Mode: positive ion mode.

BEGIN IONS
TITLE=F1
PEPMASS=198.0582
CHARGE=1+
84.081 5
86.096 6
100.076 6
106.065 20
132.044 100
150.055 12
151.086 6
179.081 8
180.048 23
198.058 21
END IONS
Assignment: Best ion formula, uncertain: C9H12NO2S+. Confidence 0.60. Elutes at 0.7 min.
Fragment ions: 198.058 C9H12NO2S+ precursor; 180.048 C9H10NOS+; 150.055 C8H8NO2+; 132.044 C8H6NO+; 106.065 C7H8N+; 100.076 C5H10NO+; 84.081 C5H10N+

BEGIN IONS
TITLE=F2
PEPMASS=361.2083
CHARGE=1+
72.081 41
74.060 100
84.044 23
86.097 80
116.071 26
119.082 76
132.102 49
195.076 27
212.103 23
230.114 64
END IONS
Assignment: Tentatively Thr-Gln-Ile, CCC(C)C(NC(=O)C(CCC(N)=O)NC(=O)C(N)C(C)O)C(=O)O or a related isomer (C15H28N4O6, [M+H]+). Confidence 0.51. Elutes at 0.7 min.
Fragment ions: 230.114 C9H16N3O4+; 212.103 C9H14N3O3+; 195.076 C9H11N2O3+; 132.102 C6H14NO2+; 119.082 C4H11N2O2+; 116.071 C5H10NO2+; 86.097 C5H12N+; 84.044 C4H6NO+; 74.060 C3H8NO+; 72.081 C4H10N+
Structure candidates for C15H28N4O6 [M+H]+, most likely first: 0.17 Thr-Gln-Leu, CC(C)CC(NC(=O)C(CCC(N)=O)NC(=O)C(N)C(C)O)C(=O)O; 0.09 Thr-Gln-Ile, CCC(C)C(NC(=O)C(CCC(N)=O)NC(=O)C(N)C(C)O)C(=O)O; 0.74 other

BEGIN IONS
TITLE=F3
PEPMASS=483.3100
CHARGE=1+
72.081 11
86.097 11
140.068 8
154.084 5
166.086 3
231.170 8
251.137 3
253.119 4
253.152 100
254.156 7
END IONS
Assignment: By mass alone: 86.097 C5H12N+, 72.081 C4H10N+. Elutes at 0.7 min.

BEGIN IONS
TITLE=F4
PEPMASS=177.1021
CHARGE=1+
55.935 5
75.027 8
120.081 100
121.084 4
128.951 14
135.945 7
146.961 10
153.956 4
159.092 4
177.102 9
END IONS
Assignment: Best ion formula, uncertain: C10H13N2O+. May be an in-source fragment. Confidence 0.82. Elutes at 0.8 min.
Fragment ions: 177.102 C10H13N2O+ precursor; 120.081 C8H10N+

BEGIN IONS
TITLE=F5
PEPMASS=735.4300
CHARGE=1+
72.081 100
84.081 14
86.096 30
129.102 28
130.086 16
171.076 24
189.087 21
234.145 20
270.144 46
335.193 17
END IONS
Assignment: By mass alone: 171.076 C7H11N2O3+, 130.086 C6H12NO2+, 129.102 C6H13N2O+, 86.096 C5H12N+, 84.081 C5H10N+, 72.081 C4H10N+. Elutes at 0.8 min.

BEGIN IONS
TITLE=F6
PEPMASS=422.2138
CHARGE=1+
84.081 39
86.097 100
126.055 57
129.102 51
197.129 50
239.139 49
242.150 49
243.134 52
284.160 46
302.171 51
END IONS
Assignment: Best ion formula, uncertain: C17H32N3O9+. This scan alone may not settle the call. Confidence 0.66. Elutes at 0.8 min.
Fragment ions: 302.171 C13H24N3O5+; 284.160 C13H22N3O4+; 243.134 C11H19N2O4+; 242.150 C11H20N3O3+; 239.139 C12H19N2O3+; 197.129 C10H17N2O2+; 129.102 C6H13N2O+; 126.055 C6H8NO2+; 86.097 C5H12N+; 84.081 C5H10N+

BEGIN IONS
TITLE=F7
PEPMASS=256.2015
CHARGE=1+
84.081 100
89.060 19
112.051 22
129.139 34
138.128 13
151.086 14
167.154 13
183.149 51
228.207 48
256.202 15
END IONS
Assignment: Best ion formula, uncertain: C13H26N3O2+. Confidence 0.71. Elutes at 0.8 min.
Fragment ions: 256.202 C13H26N3O2+ precursor; 228.207 C12H26N3O+; 183.149 C10H19N2O+; 167.154 C10H19N2+; 138.128 C9H16N+; 129.139 C7H17N2+; 112.051 C4H6N3O+; 84.081 C5H10N+

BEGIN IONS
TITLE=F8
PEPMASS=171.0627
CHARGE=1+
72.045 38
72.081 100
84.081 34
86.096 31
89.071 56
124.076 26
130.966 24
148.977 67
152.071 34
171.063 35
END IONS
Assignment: By mass alone: 89.071 C3H9N2O+. Elutes at 0.8 min.

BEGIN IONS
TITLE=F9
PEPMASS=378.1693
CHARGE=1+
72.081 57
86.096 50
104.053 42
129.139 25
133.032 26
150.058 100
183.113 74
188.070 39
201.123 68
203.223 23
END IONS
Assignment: Tentatively Glu-Val-Met, CSCCC(NC(=O)C(NC(=O)C(N)CCC(=O)O)C(C)C)C(=O)O or a related isomer (C15H27N3O6S, [M+H]+). Confidence 0.53. Elutes at 0.8 min.
Fragment ions: 201.123 C9H17N2O3+; 188.070 C11H10NO2+; 183.113 C9H15N2O2+; 150.058 C5H12NO2S+; 133.032 C5H9O2S+; 129.139 C7H17N2+; 104.053 C4H10NS+; 86.096 C5H12N+; 72.081 C4H10N+
Structure candidates for C15H27N3O6S [M+H]+, most likely first: 0.53 Glu-Val-Met, CSCCC(NC(=O)C(NC(=O)C(N)CCC(=O)O)C(C)C)C(=O)O; 0.47 other

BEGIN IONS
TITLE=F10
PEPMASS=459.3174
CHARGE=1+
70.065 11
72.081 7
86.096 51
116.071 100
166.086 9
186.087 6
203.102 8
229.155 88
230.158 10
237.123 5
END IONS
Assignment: Best ion formula, uncertain: C22H43N4O6+. The call may need more than this one scan. Confidence 0.73. Elutes at 0.8 min.
Fragment ions: 237.123 C12H17N2O3+; 229.155 C11H21N2O3+; 203.102 C8H15N2O4+; 186.087 C7H12N3O3+; 166.086 C9H12NO2+; 116.071 C5H10NO2+; 86.096 C5H12N+; 72.081 C4H10N+; 70.065 C4H8N+

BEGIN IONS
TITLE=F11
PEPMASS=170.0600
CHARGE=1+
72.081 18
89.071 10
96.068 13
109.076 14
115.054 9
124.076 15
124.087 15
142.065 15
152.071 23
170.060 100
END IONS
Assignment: Best ion formula, uncertain: C11H8NO+. This scan alone may not settle the call. Elutes at 0.8 min.

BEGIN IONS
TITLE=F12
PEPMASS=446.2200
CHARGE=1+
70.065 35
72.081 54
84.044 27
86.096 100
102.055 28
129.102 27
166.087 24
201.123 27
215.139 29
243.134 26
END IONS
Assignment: By mass alone: 166.087 C9H12NO2+, 129.102 C6H13N2O+, 102.055 C4H8NO2+, 86.096 C5H12N+, 84.044 C4H6NO+, 72.081 C4H10N+, 70.065 C4H8N+. Elutes at 0.8 min.

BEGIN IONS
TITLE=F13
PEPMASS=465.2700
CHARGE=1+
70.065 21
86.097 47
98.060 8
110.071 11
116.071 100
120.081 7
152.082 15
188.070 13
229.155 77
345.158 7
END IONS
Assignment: By mass alone: 152.082 C7H10N3O+, 120.081 C8H10N+, 116.071 C5H10NO2+, 110.071 C5H8N3+, 98.060 C5H8NO+, 86.097 C5H12N+, 70.065 C4H8N+. Ranked ion formulas (unconfirmed): C23H37N4O6+ (94% of fragment height). Elutes at 0.8 min.

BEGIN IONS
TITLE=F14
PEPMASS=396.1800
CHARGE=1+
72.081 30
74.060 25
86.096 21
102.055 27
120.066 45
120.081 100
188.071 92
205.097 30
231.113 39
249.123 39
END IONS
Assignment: Best ion formula, uncertain: C15H30N3O7S+. Another ion of the same compound would help confirm this. Confidence 0.84. Elutes at 0.8 min.
Fragment ions: 249.123 C13H17N2O3+; 231.113 C13H15N2O2+; 205.097 C11H13N2O2+; 188.071 C11H10NO2+; 120.081 C8H10N+; 120.066 C4H10NO3+; 102.055 C4H8NO2+; 86.096 C5H12N+; 74.060 C3H8NO+; 72.081 C4H10N+

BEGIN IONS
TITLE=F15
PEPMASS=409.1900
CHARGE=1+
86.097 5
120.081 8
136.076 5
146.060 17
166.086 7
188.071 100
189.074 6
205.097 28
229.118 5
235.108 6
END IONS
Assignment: By mass alone: 136.076 C8H10NO+, 120.081 C8H10N+. Ranked ion formulas (unconfirmed): C19H29N4O4S+ (100% of fragment height). Elutes at 0.8 min.

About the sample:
Sample origin: Homo sapiens
Mass spectrometer: Q Exactive
Preparation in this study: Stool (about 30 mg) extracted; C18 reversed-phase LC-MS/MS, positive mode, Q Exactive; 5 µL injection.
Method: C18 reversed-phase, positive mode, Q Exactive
Material: feces
Clinical group: inflammatory bowel disease
Study: SEED - Hyperbaric
